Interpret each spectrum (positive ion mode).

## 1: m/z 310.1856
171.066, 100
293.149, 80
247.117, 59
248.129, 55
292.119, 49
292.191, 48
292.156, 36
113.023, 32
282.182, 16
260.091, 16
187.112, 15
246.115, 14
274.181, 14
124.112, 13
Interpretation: No formula scored well. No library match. Eluted at 3.5 min.

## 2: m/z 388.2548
89.060, 100 "C4H9O2+ (piece *CCOCCO)"
133.086, 73 "C6H13O3+ (piece *CCOCCOCCO)"
177.113, 22 "C8H17O4+ (piece *CCOCCOCCOCCO)"
327.202, 18 "C14H31O8+ (piece *OCCOCCOCCOCCOCCOCCOCCO)"
371.226, 16
353.125, 9
289.107, 8
87.044, 6 "C4H7O2+"
335.112, 5
353.085, 5
203.107, 4
307.118, 3
370.180, 3
353.162, 3
Interpretation: Likely Octaethylene glycol, OCCOCCOCCOCCOCCOCCOCCOCCO (C16H34O9, [M+NH4]+). Likely class: Organooxygen compounds. (p = 0.86). Eluted at 3.2 min.
Ranked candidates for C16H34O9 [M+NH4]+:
  Octaethylene glycol, OCCOCCOCCOCCOCCOCCOCCOCCO 86%
  other 14%

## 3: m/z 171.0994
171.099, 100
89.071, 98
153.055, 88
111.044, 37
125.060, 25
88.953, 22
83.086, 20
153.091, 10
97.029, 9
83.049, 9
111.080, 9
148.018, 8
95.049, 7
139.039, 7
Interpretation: The ion is C7H16NaO3+. This ion alone may not settle the call. Eluted at 3.2 min.

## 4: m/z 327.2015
89.060, 100 "C4H9O2+"
133.086, 66 "C6H13O3+"
309.140, 12
310.129, 10
98.984, 5
177.113, 5 "C8H17O4+"
264.124, 5
309.100, 4
87.044, 4 "C4H7O2+"
145.101, 4 "C11H13+"
245.118, 4
109.065, 4 "C7H9O+"
119.086, 4 "C9H11+"
189.091, 4
Interpretation: Tentatively heptaethylene glycol, OCCOCCOCCOCCOCCOCCOCCO or a related isomer (C14H30O8, [M+H]+). (p = 0.68). Eluted at 3.3 min.
Ranked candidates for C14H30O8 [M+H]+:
  heptaethylene glycol, OCCOCCOCCOCCOCCOCCOCCO 13%
  other 87%

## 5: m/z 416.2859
89.060, 100 "C4H9O2+"
133.086, 88 "C6H13O3+"
371.228, 56 "C16H35O9+ (loss of C2H7N)"
177.112, 33 "C8H17O4+"
416.291, 9 "C18H42NO9+ (precursor)"
283.175, 6 "C12H27O7+"
327.201, 5 "C14H31O8+ (loss of C4H11NO)"
221.138, 4 "C10H21O5+"
87.044, 4
381.115, 3
99.044, 2
335.112, 2
239.148, 2
107.070, 2
Interpretation: Likely formula C18H38O9 ([M+NH4]+, ion C18H42NO9+). Likely class: Organooxygen compounds. (p = 0.84). Eluted at 3.6 min.
Ranked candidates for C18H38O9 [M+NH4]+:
  3,6,9,12,15,18,21,24-octaoxahexacosan-1-ol, CCOCCOCCOCCOCCOCCOCCOCCOCCO 41%
  other 59%

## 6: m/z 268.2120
87.044, 100 "C4H7O2+"
223.154, 50 "C10H23O5+ (loss of C2H7N)"
89.060, 38 "C4H9O2+"
219.123, 22
117.091, 21 "C6H13O2+"
133.086, 21 "C6H13O3+"
131.070, 19 "C6H11O3+"
250.182, 15
201.076, 10
169.050, 8
82.065, 7
99.080, 7 "C6H11O+"
237.133, 6
134.089, 6
Interpretation: Likely formula C12H26O5 ([M+NH4]+, ion C12H30NO5+). (p = 0.84). Eluted at 3.5 min.

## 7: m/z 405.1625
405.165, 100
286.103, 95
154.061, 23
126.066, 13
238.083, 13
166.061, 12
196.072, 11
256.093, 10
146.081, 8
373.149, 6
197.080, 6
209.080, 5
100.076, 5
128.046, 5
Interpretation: Low-mass fragments fit 154.061 C6H8N3O2+, 146.081 C6H12NO3+, 126.066 C5H8N3O+, 100.076 C5H10NO+. Tentative formulas, best first: C15H25N4O9+ (100% of fragment height). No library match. Eluted at 3.0 min.

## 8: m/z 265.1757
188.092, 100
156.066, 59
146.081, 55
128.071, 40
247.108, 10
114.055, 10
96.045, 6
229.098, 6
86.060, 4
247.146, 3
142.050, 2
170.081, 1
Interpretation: Low-mass fragments fit 146.081 C6H12NO3+. Tentative formulas, best first: C11H25N2O5+ (69% of fragment height). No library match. Eluted at 2.9 min.

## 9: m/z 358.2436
103.039, 100 "C4H7O3+"
89.060, 83 "C4H9O2+"
133.086, 69 "C6H13O3+"
87.044, 28 "C4H7O2+"
341.182, 21
327.202, 18 "C14H31O8+ (loss of CH5N)"
114.092, 15
177.112, 13 "C8H17O4+"
147.066, 9 "C6H11O4+"
228.160, 8 "C12H22NO3+"
131.071, 8 "C6H11O3+"
235.118, 7
207.123, 7
175.097, 7 "C8H15O4+"
Interpretation: Best ion formula, uncertain: C15H36NO8+. (p = 0.53). Eluted at 3.3 min.

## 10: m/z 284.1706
117.055, 100 "C5H9O3+"
89.060, 19 "C4H9O2+"
267.144, 18 "C11H23O7+ (loss of NH3)"
133.086, 15 "C6H13O3+"
161.081, 6
207.123, 3
87.044, 2
121.086, 2
131.070, 2
103.039, 2
179.091, 1
223.118, 1
235.118, 1
103.075, 1
Interpretation: Tentatively COC(=O)COCCOCCOCCOCCO (C11H22O7, [M+NH4]+). Likely class: Carboxylic acids and derivatives. (p = 0.69). Eluted at 3.3 min.
Ranked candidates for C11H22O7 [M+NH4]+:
  COC(=O)COCCOCCOCCOCCO 69%
  other 31%

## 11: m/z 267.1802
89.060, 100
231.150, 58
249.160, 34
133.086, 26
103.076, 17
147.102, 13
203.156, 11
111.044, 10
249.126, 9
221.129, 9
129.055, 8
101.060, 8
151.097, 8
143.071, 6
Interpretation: Low-mass fragments fit 151.097 C6H15O4+, 147.102 C7H15O3+, 133.086 C6H13O3+, 103.076 C5H11O2+, 89.060 C4H9O2+. No formula scored well. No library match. Eluted at 3.6 min.

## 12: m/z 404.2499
87.044, 100 "C4H7O2+"
89.060, 16 "C4H9O2+"
131.071, 15 "C6H11O3+"
113.060, 13 "C6H9O2+"
133.086, 11 "C6H13O3+"
175.097, 10 "C8H15O4+"
351.203, 5 "C16H31O8+ (loss of 2 H2O + NH3)"
129.018, 4 "C5H5O4+"
157.086, 4
95.049, 4
351.107, 4
369.118, 3
219.123, 3
404.247, 3 "C16H38NO10+ (precursor)"
Interpretation: Best ion formula, uncertain: C16H38NO10+. This ion alone may not settle the call. (p = 0.50). Eluted at 3.3 min.

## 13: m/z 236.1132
159.065, 100 "C7H11O4+ (loss of C2H7NO2)"
218.118, 8
204.122, 8
194.081, 5
117.055, 4 "C5H9O3+"
190.123, 3
99.044, 2
218.156, 2
218.137, 1
204.104, 1
Interpretation: Likely triacetin, CC(=O)OCC(COC(C)=O)OC(C)=O (C9H14O6, [M+NH4]+). (p = 0.81). Eluted at 3.5 min.
Ranked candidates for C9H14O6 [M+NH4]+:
  triacetin, CC(=O)OCC(COC(C)=O)OC(C)=O 81%
  1,1-diacetyloxypropan-2-yl acetate, CC(=O)OC(C)C(OC(C)=O)OC(C)=O 4%
  other 15%

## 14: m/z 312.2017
117.055, 100 "C5H9O3+"
267.145, 65 "C11H23O7+ (loss of C2H7N)"
133.086, 27 "C6H13O3+"
89.060, 26 "C4H9O2+"
294.136, 18
294.099, 16
90.055, 8
161.081, 7 "C7H13O4+"
295.127, 7
250.143, 7
294.207, 7
276.087, 6
276.124, 6
259.134, 6
Interpretation: Likely formula C13H26O7 ([M+NH4]+, ion C13H30NO7+). (p = 0.73). Eluted at 3.4 min.

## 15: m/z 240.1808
126.091, 100 "C7H12NO+"
115.039, 78 "C5H7O3+"
89.060, 47 "C4H9O2+"
117.091, 46 "C6H13O2+"
223.154, 42 "C10H23O5+ (loss of NH3)"
133.086, 22
108.081, 18 "C7H10N+"
109.065, 16 "C7H9O+"
87.044, 16 "C4H7O2+"
208.061, 9
99.044, 4 "C5H7O2+"
222.076, 4
177.112, 3
222.149, 3
Interpretation: Best ion formula, uncertain: C10H26NO5+. (p = 0.68). Eluted at 3.6 min.

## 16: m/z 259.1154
259.116, 100 "C10H20NaO6+ (precursor)"
125.060, 14 "C7H9O2+"
100.112, 11
129.018, 11 "C5H5O4+"
139.076, 5 "C8H11O2+"
97.065, 4 "C6H9O+"
99.044, 4 "C5H7O2+"
231.113, 4
111.044, 2 "C6H7O2+"
209.165, 2
85.028, 2 "C4H5O2+"
200.092, 1
101.060, 1 "C5H9O2+"
113.060, 1 "C6H9O2+"
Interpretation: Best ion formula, uncertain: C10H20NaO6+. (p = 0.75). Eluted at 3.1 min.

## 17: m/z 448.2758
87.044, 100 "C4H7O2+"
89.060, 20 "C4H9O2+"
113.060, 15 "C6H9O2+"
131.070, 14 "C6H11O3+"
133.086, 9 "C6H13O3+"
95.049, 6 "C6H7O+"
219.122, 6
175.097, 5 "C8H15O4+"
177.113, 5 "C8H17O4+"
157.087, 4 "C8H13O3+"
395.228, 4
97.065, 3
395.135, 3
201.112, 3
Interpretation: Best ion formula, uncertain: C18H42NO11+. (p = 0.66). Eluted at 3.6 min.

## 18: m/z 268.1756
117.055, 100 "C5H9O3+"
223.118, 88 "C9H19O6+ (loss of C2H7N)"
232.117, 33
111.044, 32 "C6H7O2+"
127.039, 32 "C6H7O3+"
250.127, 30
250.181, 30
169.050, 18
99.044, 18 "C5H7O2+"
155.034, 15
250.105, 13
87.044, 12 "C4H7O2+"
163.097, 10 "C7H15O4+"
109.028, 10 "C6H5O2+"
Interpretation: Likely formula C11H22O6 ([M+NH4]+, ion C11H26NO6+). (p = 0.87). Eluted at 2.8 min.

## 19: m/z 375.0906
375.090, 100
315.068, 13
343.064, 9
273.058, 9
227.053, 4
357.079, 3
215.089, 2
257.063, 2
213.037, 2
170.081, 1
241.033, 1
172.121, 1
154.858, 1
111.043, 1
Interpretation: Losses from the precursor: CH4O to 343.064, C6H10O5 to 213.037. Tentative formulas, best first: C13H20NaO11+ (77% of fragment height); C19H19O6S+ (73% of fragment height). The first would be C13H20O11 as [M+Na]+. Assuming C13H20NaO11+: peaks explained: 357.079 C13H18NaO10+, 343.064 C12H16NaO10+, 315.068 C11H16NaO9+, 273.058 C9H14NaO8+, 257.063 C9H14NaO7+, 241.033 C8H10NaO7+, 227.053 C8H12NaO6+, 215.089 C8H16NaO5+, 213.037 C7H10NaO6+. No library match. Eluted at 2.8 min.

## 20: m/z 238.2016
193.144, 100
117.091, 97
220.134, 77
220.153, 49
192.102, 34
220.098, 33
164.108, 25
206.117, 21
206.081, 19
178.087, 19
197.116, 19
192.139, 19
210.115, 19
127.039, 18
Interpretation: Best ion formula, uncertain: C11H28NO4+. Eluted at 3.5 min.

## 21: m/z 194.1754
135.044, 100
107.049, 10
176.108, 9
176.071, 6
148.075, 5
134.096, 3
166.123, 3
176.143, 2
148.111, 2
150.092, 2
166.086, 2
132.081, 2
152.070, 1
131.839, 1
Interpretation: No formula scored well. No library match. Eluted at 3.1 min.

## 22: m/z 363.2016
101.060, 100 "C5H9O2+"
113.060, 18 "C6H9O2+"
181.086, 17 "C10H13O3+"
83.049, 11 "C5H7O+"
295.153, 5 "C16H23O5+ (loss of CH8O3)"
85.065, 5 "C5H9O+"
313.166, 5 "C16H25O6+ (loss of CH6O2)"
169.087, 5 "C9H13O3+"
97.065, 4 "C6H9O+"
115.075, 4 "C6H11O2+"
95.049, 4 "C6H7O+"
345.142, 4
135.080, 4
93.070, 3
Interpretation: Best ion formula, uncertain: C17H31O8+. This ion alone may not settle the call. (p = 0.54). Eluted at 3.5 min.

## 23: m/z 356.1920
111.044, 100 "C6H7O2+"
143.071, 99 "C7H11O3+"
99.044, 63 "C5H7O2+"
75.044, 35 "C3H7O2+"
115.076, 32 "C6H11O2+"
101.060, 25 "C5H9O2+"
85.029, 24 "C4H5O2+"
175.097, 23 "C8H15O4+"
338.125, 23
127.039, 22 "C6H7O3+"
97.028, 22 "C5H5O2+"
83.049, 18 "C5H7O+"
87.044, 18 "C4H7O2+"
187.060, 11 "C8H11O5+"
Interpretation: Likely formula C14H26O9 ([M+NH4]+, ion C14H30NO9+). A better scan would help confirm this. (p = 0.75). Eluted at 3.3 min.

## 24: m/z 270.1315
238.105, 100 "C10H17NNaO4+ (loss of CH4O)"
270.130, 55 "C11H21NNaO5+ (precursor)"
206.079, 30
126.092, 3
229.105, 2
166.941, 1
127.039, 1
153.998, 1
177.812, 1
93.048, 1
Interpretation: Best ion formula, uncertain: C11H21NNaO5+. (p = 0.62). Eluted at 2.7 min.

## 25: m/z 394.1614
155.082, 100 "C7H11N2O2+"
197.092, 86 "C9H13N2O3+"
167.082, 78 "C8H11N2O2+"
96.044, 66 "C5H6NO+"
137.071, 54 "C7H9N2O+"
125.071, 50 "C6H9N2O+"
138.055, 45 "C7H8NO2+"
256.130, 43 "C11H18N3O4+"
196.108, 41 "C9H14N3O2+"
113.071, 27 "C5H9N2O+"
238.119, 20 "C11H16N3O3+"
95.060, 13 "C5H7N2+"
178.099, 12 "C11H14O2+•"
114.055, 10 "C5H8NO2+"
Interpretation: Best ion formula, uncertain: C18H24N3O7+. (p = 0.60). Eluted at 3.3 min.

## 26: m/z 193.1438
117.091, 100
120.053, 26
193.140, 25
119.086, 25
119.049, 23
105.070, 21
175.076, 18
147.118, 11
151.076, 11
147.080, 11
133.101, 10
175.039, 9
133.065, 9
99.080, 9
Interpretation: Likely formula C9H20O4 ([M+H]+, ion C9H21O4+). Eluted at 3.4 min.

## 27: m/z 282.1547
171.065, 100 "C8H11O4+"
247.118, 33 "C11H19O6+ (loss of H2O + NH3)"
113.023, 29 "C5H5O3+"
89.060, 21 "C4H9O2+"
103.039, 20 "C4H7O3+"
87.044, 15 "C4H7O2+"
133.086, 9 "C6H13O3+"
189.076, 9 "C8H13O5+ (loss of C3H11NO2)"
215.092, 8 "C10H15O5+ (loss of CH9NO2)"
161.081, 7 "C7H13O4+"
177.112, 7 "C8H17O4+"
157.050, 6
264.120, 3
131.034, 3
Interpretation: Likely formula C11H20O7 ([M+NH4]+, ion C11H24NO7+). (p = 0.87). Eluted at 3.6 min.

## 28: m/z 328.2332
283.175, 100 "C12H27O7+ (loss of C2H7N)"
89.060, 81 "C4H9O2+"
133.086, 67 "C6H13O3+"
177.112, 26 "C8H17O4+"
328.233, 5 "C14H34NO7+ (precursor)"
195.123, 5 "C8H19O5+"
239.149, 5 "C10H23O6+ (loss of C4H11NO)"
221.139, 2
107.071, 1
Interpretation: Tentatively CCOCCOCCOCCOCCOCCOCCO (C14H30O7, [M+NH4]+). Likely class: Organooxygen compounds. (p = 0.63). Eluted at 2.9 min.
Ranked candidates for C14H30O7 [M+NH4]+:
  CCOCCOCCOCCOCCOCCOCCO 63%
  other 37%

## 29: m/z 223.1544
89.060, 100 "C4H9O2+"
117.091, 83 "C6H13O2+"
133.086, 29 "C6H13O3+ (loss of C4H10O2)"
223.153, 12 "C10H23O5+ (precursor)"
179.128, 2
161.117, 2
177.113, 2
107.070, 2
135.102, 2
177.091, 2
149.024, 1
163.075, 1
163.112, 1
205.086, 1
Interpretation: Tentatively 3,6,9,12-Tetraoxatetradecan-1-ol, CCOCCOCCOCCOCCO (C10H22O5, [M+H]+). Likely class: Organooxygen compounds. (p = 0.56). Eluted at 3.5 min.
Ranked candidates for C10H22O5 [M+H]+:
  3,6,9,12-Tetraoxatetradecan-1-ol, CCOCCOCCOCCOCCO 56%
  other 44%

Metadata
Species named by the depositors: Coral reef
Material: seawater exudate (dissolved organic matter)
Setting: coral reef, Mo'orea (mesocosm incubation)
Dataset: IIN - Coral Reef Metabolites Moorea
Accession: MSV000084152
